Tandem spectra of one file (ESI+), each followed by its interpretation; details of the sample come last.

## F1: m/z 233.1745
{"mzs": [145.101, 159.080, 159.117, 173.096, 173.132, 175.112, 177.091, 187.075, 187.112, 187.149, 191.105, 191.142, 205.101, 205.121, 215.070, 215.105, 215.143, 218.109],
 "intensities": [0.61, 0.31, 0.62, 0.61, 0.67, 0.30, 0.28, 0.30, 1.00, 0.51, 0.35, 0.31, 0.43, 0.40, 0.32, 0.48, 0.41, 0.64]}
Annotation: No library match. No confident formula. Observed at 9.7 min.

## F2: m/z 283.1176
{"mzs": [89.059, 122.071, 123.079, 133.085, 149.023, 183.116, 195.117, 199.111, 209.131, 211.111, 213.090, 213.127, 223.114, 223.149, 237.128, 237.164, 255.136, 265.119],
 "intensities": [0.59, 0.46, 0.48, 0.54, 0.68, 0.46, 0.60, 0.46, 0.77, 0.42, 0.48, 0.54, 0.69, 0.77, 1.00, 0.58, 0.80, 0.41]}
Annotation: Best ion formula, uncertain: C14H19O6+. This scan alone may not settle the call. Observed at 9.5 min.

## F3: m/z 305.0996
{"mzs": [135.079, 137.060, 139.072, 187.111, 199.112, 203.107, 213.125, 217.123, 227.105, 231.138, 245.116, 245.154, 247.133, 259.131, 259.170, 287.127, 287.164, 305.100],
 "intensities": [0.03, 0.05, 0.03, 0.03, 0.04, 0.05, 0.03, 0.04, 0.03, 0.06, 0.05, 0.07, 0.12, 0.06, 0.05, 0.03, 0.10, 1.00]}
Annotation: Best ion formula, uncertain: C14H18NaO6+. This scan alone may not settle the call. Observed at 9.6 min.

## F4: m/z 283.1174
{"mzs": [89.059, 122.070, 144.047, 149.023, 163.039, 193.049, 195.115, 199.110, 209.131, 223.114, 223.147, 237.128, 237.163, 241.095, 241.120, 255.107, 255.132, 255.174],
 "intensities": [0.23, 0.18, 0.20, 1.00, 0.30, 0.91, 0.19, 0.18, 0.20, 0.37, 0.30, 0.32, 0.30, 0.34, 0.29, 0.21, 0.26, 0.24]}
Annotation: Best ion formula, uncertain: C14H19O6+. This scan alone may not settle the call. Observed at 9.2 min.

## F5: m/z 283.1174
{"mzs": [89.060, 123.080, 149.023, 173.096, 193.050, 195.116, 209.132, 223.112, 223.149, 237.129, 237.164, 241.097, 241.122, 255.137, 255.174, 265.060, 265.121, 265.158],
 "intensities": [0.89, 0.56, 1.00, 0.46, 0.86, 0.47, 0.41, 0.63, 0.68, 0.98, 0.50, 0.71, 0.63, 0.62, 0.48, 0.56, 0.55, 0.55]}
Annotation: Best ion formula, uncertain: C14H19O6+. Observed at 9.2 min.

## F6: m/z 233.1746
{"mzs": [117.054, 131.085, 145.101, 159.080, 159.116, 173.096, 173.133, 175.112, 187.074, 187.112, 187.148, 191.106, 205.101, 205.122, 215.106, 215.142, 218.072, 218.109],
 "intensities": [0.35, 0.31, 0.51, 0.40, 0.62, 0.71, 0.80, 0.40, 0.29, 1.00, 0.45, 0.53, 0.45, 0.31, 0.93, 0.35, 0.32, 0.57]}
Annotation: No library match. No confident formula. Observed at 9.5 min.

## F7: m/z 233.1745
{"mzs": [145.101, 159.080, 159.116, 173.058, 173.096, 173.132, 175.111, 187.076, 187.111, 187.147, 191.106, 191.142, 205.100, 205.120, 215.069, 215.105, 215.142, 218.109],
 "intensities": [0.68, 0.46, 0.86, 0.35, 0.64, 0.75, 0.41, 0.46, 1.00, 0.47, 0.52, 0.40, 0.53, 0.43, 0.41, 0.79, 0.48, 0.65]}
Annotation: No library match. No confident formula. Observed at 9.6 min.

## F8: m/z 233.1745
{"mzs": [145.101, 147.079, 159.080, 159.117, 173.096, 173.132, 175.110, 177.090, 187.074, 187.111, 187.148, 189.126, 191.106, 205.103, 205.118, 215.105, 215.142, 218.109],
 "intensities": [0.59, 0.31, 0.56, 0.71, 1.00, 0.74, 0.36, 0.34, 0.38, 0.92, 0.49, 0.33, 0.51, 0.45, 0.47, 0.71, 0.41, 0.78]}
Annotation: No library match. No confident formula. Observed at 9.4 min.

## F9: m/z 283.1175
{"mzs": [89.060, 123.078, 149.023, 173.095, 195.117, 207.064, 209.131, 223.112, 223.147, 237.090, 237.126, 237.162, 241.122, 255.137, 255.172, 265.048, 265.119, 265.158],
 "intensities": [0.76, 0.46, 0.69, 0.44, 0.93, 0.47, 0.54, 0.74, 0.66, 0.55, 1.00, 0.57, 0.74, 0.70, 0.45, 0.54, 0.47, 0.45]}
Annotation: Best ion formula, uncertain: C14H19O6+. This scan alone may not settle the call. Observed at 9.5 min.

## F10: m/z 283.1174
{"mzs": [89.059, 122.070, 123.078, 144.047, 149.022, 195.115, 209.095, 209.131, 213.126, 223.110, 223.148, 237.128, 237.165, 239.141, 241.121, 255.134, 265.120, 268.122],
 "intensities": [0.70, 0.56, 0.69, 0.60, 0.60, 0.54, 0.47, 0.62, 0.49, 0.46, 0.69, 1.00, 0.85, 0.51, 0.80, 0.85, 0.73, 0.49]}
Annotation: Best ion formula, uncertain: C14H19O6+. This scan alone may not settle the call. Observed at 9.4 min.

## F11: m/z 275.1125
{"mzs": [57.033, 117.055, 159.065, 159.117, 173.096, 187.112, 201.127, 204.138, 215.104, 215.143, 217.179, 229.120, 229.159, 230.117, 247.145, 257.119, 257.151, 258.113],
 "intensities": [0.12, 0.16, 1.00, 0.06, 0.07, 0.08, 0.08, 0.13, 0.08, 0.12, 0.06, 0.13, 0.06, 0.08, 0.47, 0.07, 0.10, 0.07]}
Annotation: Best ion formula, uncertain: C12H19O7+. Observed at 9.7 min.
Possible structures for C12H18O7 [M+H]+ (probability): 2,3-diacetyloxypropyl 4-oxopentanoate, CC(=O)CCC(=O)OCC(COC(C)=O)OC(C)=O 0.09 | CC(=O)CCC(=O)OC(COC(C)=O)COC(C)=O (in silico) 0.08 | something else 0.83
Fragment ions: 159.065 = C7H11O4+ loss of C5H8O3 | 117.055 = C5H9O3+ loss of C7H10O4 | 57.033 = C3H5O+

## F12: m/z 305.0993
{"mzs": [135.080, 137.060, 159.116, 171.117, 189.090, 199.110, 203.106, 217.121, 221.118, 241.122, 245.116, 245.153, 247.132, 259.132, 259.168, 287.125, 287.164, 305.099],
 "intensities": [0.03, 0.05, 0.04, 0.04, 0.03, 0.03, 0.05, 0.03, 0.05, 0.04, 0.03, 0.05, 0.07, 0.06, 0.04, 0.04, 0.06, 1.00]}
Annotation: Best ion formula, uncertain: C14H18NaO6+. This scan alone may not settle the call. Observed at 9.4 min.

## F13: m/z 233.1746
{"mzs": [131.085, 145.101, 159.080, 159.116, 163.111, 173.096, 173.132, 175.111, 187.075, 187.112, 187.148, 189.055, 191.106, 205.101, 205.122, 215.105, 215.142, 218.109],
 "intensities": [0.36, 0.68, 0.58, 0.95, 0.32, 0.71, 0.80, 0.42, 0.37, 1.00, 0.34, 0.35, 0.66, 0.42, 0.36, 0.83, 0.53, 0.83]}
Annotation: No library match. No confident formula. Observed at 9.3 min.

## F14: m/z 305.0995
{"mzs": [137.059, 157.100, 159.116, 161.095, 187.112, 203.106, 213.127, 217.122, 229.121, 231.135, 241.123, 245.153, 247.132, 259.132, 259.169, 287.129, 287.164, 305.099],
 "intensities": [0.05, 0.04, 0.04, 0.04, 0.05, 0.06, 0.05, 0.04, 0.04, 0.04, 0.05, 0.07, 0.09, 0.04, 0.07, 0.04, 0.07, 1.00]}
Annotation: Best ion formula, uncertain: C14H18NaO6+. This scan alone may not settle the call. Observed at 9.5 min.
Fragment ions: 305.099 = C14H18NaO6+ (precursor) | 203.106 = C13H15O2+ loss of CH3NaO4 | 187.112 = C13H15O+ loss of CH3NaO5 | 161.095 = C11H13O+ loss of C3H5NaO5 | 159.116 = C12H15+ loss of C2H3NaO6 | 157.100 = C12H13+ loss of C2H5NaO6 | 137.059 = C8H9O2+ loss of C6H9NaO4

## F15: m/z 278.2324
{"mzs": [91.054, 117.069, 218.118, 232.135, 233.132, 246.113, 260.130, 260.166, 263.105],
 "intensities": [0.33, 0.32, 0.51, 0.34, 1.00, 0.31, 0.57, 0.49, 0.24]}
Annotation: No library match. No confident formula. Observed at 9.4 min.

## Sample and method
Source given for the study: environmental samples
Mass spectrometer: Q Exactive
Preparation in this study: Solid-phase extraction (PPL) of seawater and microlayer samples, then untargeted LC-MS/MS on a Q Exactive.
This injection: material: dissolved organic matter; extract: solid-phase extraction (PPL); setting: seaspray mesocosm
Project: Environmental MEtabolomics from SEASCAPE Ocean Seaspray Mesocosm Experiment 2019
Tags: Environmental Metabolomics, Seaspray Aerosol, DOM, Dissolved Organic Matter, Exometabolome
